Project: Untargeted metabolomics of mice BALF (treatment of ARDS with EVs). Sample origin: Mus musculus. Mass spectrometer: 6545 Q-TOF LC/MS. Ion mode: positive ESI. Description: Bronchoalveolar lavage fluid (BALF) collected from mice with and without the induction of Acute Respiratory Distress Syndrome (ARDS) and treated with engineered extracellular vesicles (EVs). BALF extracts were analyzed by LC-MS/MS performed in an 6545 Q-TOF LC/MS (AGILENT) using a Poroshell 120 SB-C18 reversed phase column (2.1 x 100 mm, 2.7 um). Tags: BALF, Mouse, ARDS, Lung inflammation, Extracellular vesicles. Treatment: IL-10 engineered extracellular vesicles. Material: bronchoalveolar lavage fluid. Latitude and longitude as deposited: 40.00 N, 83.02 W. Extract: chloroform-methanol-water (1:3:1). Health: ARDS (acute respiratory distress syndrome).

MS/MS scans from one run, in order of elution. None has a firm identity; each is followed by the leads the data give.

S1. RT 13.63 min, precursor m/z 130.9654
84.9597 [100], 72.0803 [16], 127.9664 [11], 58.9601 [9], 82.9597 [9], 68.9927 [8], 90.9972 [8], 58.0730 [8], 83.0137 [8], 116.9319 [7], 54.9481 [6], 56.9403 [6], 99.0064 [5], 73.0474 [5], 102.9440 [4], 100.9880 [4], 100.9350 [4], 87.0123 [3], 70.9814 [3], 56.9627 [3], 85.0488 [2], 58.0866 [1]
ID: Reads as inorganic or metal-containing ion. This scan alone may not settle the call.

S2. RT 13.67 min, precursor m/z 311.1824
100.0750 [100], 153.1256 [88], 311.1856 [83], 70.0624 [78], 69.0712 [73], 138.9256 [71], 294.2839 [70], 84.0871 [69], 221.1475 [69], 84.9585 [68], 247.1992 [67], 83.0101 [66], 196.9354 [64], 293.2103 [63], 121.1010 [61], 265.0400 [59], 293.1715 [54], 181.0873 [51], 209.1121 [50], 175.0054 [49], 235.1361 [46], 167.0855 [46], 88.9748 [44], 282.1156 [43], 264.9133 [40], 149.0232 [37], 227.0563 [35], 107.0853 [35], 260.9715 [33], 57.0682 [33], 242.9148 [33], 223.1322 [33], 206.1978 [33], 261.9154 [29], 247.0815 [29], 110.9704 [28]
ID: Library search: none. Formula: undetermined. Precursor loses H2O to 293.1715.

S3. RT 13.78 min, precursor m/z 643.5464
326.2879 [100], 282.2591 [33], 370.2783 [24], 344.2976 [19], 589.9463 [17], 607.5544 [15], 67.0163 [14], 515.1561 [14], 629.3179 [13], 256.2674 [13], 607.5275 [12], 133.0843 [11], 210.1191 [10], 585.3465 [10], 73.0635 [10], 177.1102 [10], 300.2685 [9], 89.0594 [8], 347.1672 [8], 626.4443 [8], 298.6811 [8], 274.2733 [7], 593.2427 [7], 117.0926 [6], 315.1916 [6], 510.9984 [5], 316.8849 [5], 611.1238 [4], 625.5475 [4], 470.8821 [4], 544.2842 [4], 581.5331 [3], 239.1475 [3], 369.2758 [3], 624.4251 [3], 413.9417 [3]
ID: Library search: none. Formula: undetermined. Precursor loses 2 H2O to 607.5275.

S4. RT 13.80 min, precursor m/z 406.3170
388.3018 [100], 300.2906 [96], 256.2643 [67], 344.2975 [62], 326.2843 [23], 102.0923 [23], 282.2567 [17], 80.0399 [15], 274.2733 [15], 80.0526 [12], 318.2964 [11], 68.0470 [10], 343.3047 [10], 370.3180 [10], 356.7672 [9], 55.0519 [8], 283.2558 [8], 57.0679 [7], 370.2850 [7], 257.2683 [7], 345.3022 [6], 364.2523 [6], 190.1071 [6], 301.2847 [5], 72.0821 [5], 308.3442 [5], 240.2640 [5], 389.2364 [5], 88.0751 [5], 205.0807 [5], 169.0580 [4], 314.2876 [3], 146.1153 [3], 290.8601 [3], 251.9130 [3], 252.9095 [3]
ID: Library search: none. Formula: undetermined. Precursor loses C5H8O4 to 274.2733.

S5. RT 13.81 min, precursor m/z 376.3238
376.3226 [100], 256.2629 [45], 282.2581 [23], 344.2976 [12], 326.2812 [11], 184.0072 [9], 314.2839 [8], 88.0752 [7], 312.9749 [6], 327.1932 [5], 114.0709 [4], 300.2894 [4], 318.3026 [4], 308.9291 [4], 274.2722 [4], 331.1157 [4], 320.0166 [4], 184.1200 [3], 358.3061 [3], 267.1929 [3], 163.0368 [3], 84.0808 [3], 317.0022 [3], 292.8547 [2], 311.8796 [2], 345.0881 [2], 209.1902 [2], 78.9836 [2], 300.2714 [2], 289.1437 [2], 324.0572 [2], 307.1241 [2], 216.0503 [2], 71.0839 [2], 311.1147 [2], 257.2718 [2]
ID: Composition C24H42NO2+; not identified further. This scan alone may not settle the call.
Structure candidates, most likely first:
methyl 4-(hexadecylamino)benzoate, CCCCCCCCCCCCCCCCNc1ccc(C(=O)OC)cc1 as [M+H]+: 11%
1-Phenyloctadecane-1,3-dione, CCCCCCCCCCCCCCCC(=O)CC(=O)c1ccccc1 as [M+NH4]+: 5%
N-[(1R)-2-hydroxy-1-phenylethyl]hexadecanamide, CCCCCCCCCCCCCCCC(=O)NC(CO)c1ccccc1 as [M+H]+: 4%
none of these: 80%
Peak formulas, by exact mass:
84.0808 C5H10N+
88.0752 C4H10NO+
209.1902 C14H25O+
256.2629 C16H34NO+
300.2714 C21H34N+ loss of C3H8O2
300.2894 C18H38NO2+ loss of C6H4
314.2839 C22H36N+ loss of C2H6O2
344.2976 C23H38NO+ loss of CH4O
376.3226 precursor

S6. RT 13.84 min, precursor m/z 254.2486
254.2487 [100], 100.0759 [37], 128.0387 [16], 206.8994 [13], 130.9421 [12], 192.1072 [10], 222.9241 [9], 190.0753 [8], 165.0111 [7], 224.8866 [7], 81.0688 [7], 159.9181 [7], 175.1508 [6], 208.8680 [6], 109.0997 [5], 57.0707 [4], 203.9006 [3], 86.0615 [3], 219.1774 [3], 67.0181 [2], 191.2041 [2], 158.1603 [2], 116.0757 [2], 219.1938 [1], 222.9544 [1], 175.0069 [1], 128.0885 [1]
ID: Likely formula C16H31NO ([M+H]+, ion C16H32NO+).

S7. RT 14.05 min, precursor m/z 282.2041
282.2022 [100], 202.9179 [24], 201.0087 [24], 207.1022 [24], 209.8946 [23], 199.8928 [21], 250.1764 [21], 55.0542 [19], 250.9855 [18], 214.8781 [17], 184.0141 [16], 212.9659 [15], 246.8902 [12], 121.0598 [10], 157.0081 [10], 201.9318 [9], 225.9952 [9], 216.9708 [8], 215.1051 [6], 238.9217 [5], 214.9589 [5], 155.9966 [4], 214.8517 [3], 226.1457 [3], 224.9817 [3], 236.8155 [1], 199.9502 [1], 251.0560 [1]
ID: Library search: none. Formula: undetermined. Precursor loses CH4O to 250.1764.

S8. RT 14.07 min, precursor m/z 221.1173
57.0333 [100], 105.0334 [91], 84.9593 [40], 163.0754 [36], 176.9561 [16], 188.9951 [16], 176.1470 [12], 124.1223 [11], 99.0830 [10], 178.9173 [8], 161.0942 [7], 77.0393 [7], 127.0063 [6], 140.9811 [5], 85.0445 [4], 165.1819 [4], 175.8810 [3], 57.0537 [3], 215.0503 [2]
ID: Best ion formula, uncertain: C13H17O3+. This scan alone may not settle the call.
Peak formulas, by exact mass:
57.0333 C3H5O+
77.0393 C6H5+
105.0334 C7H5O+
163.0754 C10H11O2+ loss of C3H6O
